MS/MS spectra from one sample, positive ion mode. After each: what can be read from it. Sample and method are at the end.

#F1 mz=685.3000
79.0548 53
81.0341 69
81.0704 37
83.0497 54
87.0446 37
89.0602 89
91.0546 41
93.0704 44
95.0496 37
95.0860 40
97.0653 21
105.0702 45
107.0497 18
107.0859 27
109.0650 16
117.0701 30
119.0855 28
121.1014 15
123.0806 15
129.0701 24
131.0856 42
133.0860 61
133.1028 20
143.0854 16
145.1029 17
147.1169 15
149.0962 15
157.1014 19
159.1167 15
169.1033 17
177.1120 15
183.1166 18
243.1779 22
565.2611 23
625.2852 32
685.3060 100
Tentative formulas, best first: C40H45O10+, score 0.55; C28H49N2O17+, score 0.18. Top candidate: [M+H]+ of C40H44O10. Assuming C40H45O10+: main product ions: 565.2611 C36H37O6+, 183.1166 C14H15+, 159.1167 C12H15+, 157.1014 C12H13+, 149.0962 C10H13O+, 147.1169 C11H15+, 143.0854 C11H11+, 131.0856 C10H11+, 129.0701 C10H9+, 123.0806 C8H11O+, 121.1014 C9H13+, 119.0855 C9H11+, 117.0701 C9H9+, 109.0650 C7H9O+, 107.0859 C8H11+, 107.0497 C7H7O+, 105.0702 C8H9+, 97.0653 C6H9O+, 95.0860 C7H11+, 95.0496 C6H7O+, 93.0704 C7H9+, 91.0546 C7H7+, 87.0446 C4H7O2+, 83.0497 C5H7O+, 81.0704 C6H9+, 81.0341 C5H5O+, 79.0548 C6H7+. RT = 4.5 min

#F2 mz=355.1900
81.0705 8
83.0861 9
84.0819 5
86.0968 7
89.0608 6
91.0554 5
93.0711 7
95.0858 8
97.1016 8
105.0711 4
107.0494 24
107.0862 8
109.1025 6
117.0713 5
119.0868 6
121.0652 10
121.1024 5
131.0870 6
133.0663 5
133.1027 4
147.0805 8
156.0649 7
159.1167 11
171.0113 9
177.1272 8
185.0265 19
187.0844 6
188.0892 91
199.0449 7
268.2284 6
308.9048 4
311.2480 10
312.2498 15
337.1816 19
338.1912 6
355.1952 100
Precursor loses H2O to 337.1816. Fragments with one fitting formula: 159.1167 C12H15+, 121.0652 C8H9O+, 107.0862 C8H11+, 107.0494 C7H7O+, 97.1016 C7H13+, 95.0858 C7H11+, 86.0968 C5H12N+, 83.0861 C6H11+, 81.0705 C6H9+. RT = 4.5 min

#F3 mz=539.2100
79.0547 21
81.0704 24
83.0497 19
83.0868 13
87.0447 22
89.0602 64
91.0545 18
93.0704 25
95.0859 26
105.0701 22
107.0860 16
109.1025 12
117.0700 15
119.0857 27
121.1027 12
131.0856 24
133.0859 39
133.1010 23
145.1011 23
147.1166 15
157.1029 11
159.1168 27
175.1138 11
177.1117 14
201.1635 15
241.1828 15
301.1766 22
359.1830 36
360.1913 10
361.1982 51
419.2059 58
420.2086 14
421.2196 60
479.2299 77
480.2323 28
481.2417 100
Fragments with one fitting formula: 159.1168 C12H15+, 147.1166 C11H15+, 145.1011 C11H13+, 131.0856 C10H11+, 119.0857 C9H11+, 117.0700 C9H9+, 107.0860 C8H11+, 105.0701 C8H9+, 95.0859 C7H11+, 93.0704 C7H9+, 91.0545 C7H7+, 89.0602 C4H9O2+, 87.0447 C4H7O2+, 83.0497 C5H7O+, 81.0704 C6H9+, 79.0547 C6H7+. Commonly read as 91.0545 (benzyl or tropylium), 89.0602 (polyethylene glycol unit), though other structures fit. RT = 4.5 min

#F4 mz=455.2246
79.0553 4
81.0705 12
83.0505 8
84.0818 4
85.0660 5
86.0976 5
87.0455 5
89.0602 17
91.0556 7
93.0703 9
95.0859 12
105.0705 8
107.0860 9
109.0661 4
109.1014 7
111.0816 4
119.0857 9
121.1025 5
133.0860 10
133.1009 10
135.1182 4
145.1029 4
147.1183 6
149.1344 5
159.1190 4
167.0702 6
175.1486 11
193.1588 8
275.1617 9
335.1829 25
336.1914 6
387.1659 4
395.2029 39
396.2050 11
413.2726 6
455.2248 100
Precursor loses C6H12O6 to 275.1617. Fragments with one fitting formula: 119.0857 C9H11+, 109.1014 C8H13+, 107.0860 C8H11+, 105.0705 C8H9+, 95.0859 C7H11+, 93.0703 C7H9+, 89.0602 C4H9O2+, 81.0705 C6H9+. Commonly read as 89.0602 (polyethylene glycol unit), though other structures fit. RT = 4.5 min

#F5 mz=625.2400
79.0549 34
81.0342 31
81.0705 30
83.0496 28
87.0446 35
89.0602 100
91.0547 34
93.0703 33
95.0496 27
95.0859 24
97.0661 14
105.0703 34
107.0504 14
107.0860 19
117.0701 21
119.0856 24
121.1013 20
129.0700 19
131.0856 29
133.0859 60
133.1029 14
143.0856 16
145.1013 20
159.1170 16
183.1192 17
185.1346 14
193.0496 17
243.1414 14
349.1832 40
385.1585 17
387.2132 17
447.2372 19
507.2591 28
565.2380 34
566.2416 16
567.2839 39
Fragments with one fitting formula: 159.1170 C12H15+, 145.1013 C11H13+, 143.0856 C11H11+, 131.0856 C10H11+, 129.0700 C10H9+, 121.1013 C9H13+, 119.0856 C9H11+, 117.0701 C9H9+, 107.0860 C8H11+, 105.0703 C8H9+, 95.0859 C7H11+, 95.0496 C6H7O+, 93.0703 C7H9+, 91.0547 C7H7+, 89.0602 C4H9O2+, 87.0446 C4H7O2+, 83.0496 C5H7O+, 81.0705 C6H9+, 81.0342 C5H5O+, 79.0549 C6H7+. Commonly read as 91.0547 (benzyl or tropylium), 89.0602 (polyethylene glycol unit), though other structures fit. RT = 4.6 min

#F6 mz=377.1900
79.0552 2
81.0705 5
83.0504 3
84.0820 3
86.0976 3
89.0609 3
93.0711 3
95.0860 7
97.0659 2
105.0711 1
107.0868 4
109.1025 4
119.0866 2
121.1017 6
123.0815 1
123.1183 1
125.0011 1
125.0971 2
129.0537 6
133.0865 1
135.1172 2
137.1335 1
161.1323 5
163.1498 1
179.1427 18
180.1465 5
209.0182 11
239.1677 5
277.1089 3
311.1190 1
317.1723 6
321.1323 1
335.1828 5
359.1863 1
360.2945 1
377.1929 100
Fragments with one fitting formula: 161.1323 C12H17+, 137.1335 C10H17+, 135.1172 C10H15+, 125.0971 C8H13O+, 121.1017 C9H13+, 119.0866 C9H11+, 95.0860 C7H11+, 81.0705 C6H9+, 79.0552 C6H7+. RT = 4.7 min

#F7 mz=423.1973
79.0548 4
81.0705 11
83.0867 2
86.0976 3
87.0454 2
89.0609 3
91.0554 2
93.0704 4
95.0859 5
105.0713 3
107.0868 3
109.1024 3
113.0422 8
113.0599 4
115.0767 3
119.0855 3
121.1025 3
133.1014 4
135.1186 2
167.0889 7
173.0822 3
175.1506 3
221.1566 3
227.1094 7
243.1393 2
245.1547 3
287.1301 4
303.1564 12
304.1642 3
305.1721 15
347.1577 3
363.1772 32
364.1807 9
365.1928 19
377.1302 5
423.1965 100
Precursor loses C2H4O2 to 363.1772. Fragments with one fitting formula: 119.0855 C9H11+, 113.0599 C6H9O2+, 95.0859 C7H11+, 93.0704 C7H9+, 81.0705 C6H9+, 79.0548 C6H7+. RT = 4.7 min

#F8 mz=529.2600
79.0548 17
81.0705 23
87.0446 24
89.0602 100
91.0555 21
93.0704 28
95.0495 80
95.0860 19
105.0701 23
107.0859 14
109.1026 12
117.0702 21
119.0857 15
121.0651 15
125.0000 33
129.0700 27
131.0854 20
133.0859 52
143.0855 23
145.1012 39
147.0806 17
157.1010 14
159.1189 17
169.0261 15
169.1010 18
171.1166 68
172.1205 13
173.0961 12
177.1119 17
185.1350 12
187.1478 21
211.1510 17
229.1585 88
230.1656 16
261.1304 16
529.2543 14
Fragments with one fitting formula: 171.1166 C13H15+, 169.1010 C13H13+, 157.1010 C12H13+, 145.1012 C11H13+, 143.0855 C11H11+, 131.0854 C10H11+, 129.0700 C10H9+, 121.0651 C8H9O+, 119.0857 C9H11+, 117.0702 C9H9+, 107.0859 C8H11+, 105.0701 C8H9+, 95.0860 C7H11+, 95.0495 C6H7O+, 93.0704 C7H9+, 89.0602 C4H9O2+, 87.0446 C4H7O2+, 81.0705 C6H9+, 79.0548 C6H7+. Commonly read as 89.0602 (polyethylene glycol unit), though other structures fit. RT = 4.7 min

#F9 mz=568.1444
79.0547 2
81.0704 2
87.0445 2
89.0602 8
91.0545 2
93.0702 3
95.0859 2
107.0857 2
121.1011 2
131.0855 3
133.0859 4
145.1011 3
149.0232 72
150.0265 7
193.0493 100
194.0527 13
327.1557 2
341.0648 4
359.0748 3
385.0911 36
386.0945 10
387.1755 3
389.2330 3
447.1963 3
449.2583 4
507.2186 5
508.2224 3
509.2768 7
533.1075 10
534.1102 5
Tentatively O=C(O)c1ccc(C(=O)OCCOC(=O)c2ccc(C(=O)OCCOC(=O)c3ccc(C(=O)O)cc3)cc2)cc1 or a related isomer (C28H22O12, [M+NH4]+). Class: Carboxylic acids and derivatives. RT = 4.7 min.
Structure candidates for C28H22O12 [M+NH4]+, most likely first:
  O=C(O)c1ccc(C(=O)OCCOC(=O)c2ccc(C(=O)OCCOC(=O)c3ccc(C(=O)O)cc3)cc2)cc1 35%
  O=C(O)c1ccccc1C(=O)OCCOC(=O)c1ccccc1C(=O)OCCOC(=O)c1ccccc1C(=O)O (in silico) 4%
  something else 61%
Annotated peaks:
  89.0602: C4H9O2+
  149.0232: C8H5O3+
  193.0493: C10H9O4+
  341.0648: C18H13O7+
  385.0911: C20H17O8+ loss of C8H9NO4
  533.1075: C28H21O11+ loss of H2O + NH3

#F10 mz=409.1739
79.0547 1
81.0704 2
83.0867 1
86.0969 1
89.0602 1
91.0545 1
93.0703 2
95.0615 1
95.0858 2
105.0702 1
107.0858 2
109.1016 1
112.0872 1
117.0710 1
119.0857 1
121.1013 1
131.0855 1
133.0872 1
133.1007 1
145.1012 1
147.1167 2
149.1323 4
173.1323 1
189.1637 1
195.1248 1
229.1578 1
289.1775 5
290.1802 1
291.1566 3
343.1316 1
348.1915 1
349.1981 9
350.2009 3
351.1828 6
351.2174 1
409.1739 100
Best ion formula, uncertain: C21H26N2NaO5+. Another ion of the same compound would help confirm this. RT = 4.8 min.
Annotated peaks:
  79.0547: C6H7+
  81.0704: C6H9+
  83.0867: C6H11+
  86.0969: C5H12N+
  91.0545: C7H7+
  93.0703: C7H9+
  95.0615: C5H7N2+
  95.0858: C7H11+
  105.0702: C8H9+
  107.0858: C8H11+
  109.1016: C8H13+
  117.0710: C9H9+
  119.0857: C9H11+
  121.1013: C9H13+
  131.0855: C10H11+
  145.1012: C11H13+
  147.1167: C11H15+
  149.1323: C11H17+
  173.1323: C13H17+
  189.1637: C14H21+
  229.1578: C14H22NaO+ loss of C7H4N2O4
  351.1828: C20H26NNaO3+•
  409.1739: precursor

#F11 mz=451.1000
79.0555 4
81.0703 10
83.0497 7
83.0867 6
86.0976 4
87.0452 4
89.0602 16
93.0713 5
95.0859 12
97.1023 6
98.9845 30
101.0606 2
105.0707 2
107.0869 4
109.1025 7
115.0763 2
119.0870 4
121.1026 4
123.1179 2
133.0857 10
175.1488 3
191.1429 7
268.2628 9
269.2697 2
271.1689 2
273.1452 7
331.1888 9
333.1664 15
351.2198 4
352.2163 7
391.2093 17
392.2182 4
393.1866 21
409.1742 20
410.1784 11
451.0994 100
Fragments with one fitting formula: 123.1179 C9H15+, 115.0763 C6H11O2+, 105.0707 C8H9+, 101.0606 C5H9O2+, 95.0859 C7H11+, 89.0602 C4H9O2+, 83.0497 C5H7O+, 81.0703 C6H9+. Commonly read as 89.0602 (polyethylene glycol unit), though other structures fit. RT = 4.8 min

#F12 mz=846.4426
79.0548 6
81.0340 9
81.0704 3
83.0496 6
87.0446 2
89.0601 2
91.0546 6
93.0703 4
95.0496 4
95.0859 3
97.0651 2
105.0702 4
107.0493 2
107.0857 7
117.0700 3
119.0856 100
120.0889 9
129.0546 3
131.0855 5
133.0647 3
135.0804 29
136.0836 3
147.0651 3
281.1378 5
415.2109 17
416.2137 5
Fragments with one fitting formula: 119.0856 C9H11+, 107.0857 C8H11+, 91.0546 C7H7+, 83.0496 C5H7O+, 81.0340 C5H5O+, 79.0548 C6H7+. RT = 4.8 min

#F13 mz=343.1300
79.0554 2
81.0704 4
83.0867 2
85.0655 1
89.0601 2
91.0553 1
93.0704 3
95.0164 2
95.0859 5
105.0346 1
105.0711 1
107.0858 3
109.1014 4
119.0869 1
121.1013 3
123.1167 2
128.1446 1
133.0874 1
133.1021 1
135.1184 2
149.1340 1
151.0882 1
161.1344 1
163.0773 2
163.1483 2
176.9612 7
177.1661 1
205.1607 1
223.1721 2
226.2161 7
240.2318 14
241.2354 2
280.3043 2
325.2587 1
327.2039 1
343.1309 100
Best ion formula, uncertain: C13H24N2NaO5S+. This spectrum alone may not be enough to confirm it. RT = 4.9 min

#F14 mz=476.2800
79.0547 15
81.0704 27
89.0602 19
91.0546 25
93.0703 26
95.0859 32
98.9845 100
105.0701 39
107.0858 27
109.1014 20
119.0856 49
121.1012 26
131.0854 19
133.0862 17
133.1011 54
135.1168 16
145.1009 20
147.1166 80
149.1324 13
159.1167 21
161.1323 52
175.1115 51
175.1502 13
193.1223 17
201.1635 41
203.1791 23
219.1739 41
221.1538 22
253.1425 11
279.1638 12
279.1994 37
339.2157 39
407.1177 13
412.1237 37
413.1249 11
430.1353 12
Fragments with one fitting formula: 161.1323 C12H17+, 159.1167 C12H15+, 149.1324 C11H17+, 147.1166 C11H15+, 145.1009 C11H13+, 135.1168 C10H15+, 131.0854 C10H11+, 121.1012 C9H13+, 119.0856 C9H11+, 109.1014 C8H13+, 107.0858 C8H11+, 105.0701 C8H9+, 95.0859 C7H11+, 93.0703 C7H9+, 91.0546 C7H7+, 89.0602 C4H9O2+, 81.0704 C6H9+, 79.0547 C6H7+. Commonly read as 91.0546 (benzyl or tropylium), 89.0602 (polyethylene glycol unit), though other structures fit. RT = 4.9 min

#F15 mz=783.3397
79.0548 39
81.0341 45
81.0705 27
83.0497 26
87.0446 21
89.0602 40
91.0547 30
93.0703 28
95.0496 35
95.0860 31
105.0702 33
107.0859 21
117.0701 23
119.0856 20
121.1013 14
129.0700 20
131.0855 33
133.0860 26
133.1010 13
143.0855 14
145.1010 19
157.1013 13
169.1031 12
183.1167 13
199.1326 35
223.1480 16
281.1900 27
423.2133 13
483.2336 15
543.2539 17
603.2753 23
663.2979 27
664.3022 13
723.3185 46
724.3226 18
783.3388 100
Precursor loses C2H4O2 to 723.3185, C6H12O6 to 603.2753. Fragments with one fitting formula: 157.1013 C12H13+, 145.1010 C11H13+, 143.0855 C11H11+, 131.0855 C10H11+, 129.0700 C10H9+, 121.1013 C9H13+, 119.0856 C9H11+, 117.0701 C9H9+, 107.0859 C8H11+, 105.0702 C8H9+, 95.0860 C7H11+, 95.0496 C6H7O+, 93.0703 C7H9+, 91.0547 C7H7+, 89.0602 C4H9O2+, 87.0446 C4H7O2+, 83.0497 C5H7O+, 81.0705 C6H9+, 81.0341 C5H5O+, 79.0548 C6H7+. Commonly read as 91.0547 (benzyl or tropylium), 89.0602 (polyethylene glycol unit), though other structures fit. RT = 4.9 min

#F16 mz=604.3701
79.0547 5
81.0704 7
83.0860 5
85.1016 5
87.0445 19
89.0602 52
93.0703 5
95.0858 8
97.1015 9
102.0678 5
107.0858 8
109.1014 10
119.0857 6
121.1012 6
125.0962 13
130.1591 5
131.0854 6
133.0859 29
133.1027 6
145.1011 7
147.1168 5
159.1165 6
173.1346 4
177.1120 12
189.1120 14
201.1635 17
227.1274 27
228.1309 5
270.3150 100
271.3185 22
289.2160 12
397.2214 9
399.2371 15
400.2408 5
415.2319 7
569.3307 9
Tentative formulas, best first: C30H54NO11+, score 0.31. Fragments with one fitting formula: 159.1165 C12H15+, 147.1168 C11H15+, 145.1011 C11H13+, 131.0854 C10H11+, 130.1591 C8H20N+, 121.1012 C9H13+, 119.0857 C9H11+, 109.1014 C8H13+, 107.0858 C8H11+, 97.1015 C7H13+, 95.0858 C7H11+, 93.0703 C7H9+, 89.0602 C4H9O2+, 87.0445 C4H7O2+, 81.0704 C6H9+, 79.0547 C6H7+. Commonly read as 89.0602 (polyethylene glycol unit), though other structures fit. RT = 5.0 min

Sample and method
Source: Homo sapiens
Instrument: Q Exactive
Study design: Skin swabs from the left hip of two human corpses were collected at multiple time points during a forensic decomposition study. The design follows days since placement and the transition before and after body rupture.
Preparation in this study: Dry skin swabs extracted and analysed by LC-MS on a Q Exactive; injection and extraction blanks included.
Material: skin swab, left hip (dry swab)
Clinical group: pre rupture
Time: 0 days since placement
Title: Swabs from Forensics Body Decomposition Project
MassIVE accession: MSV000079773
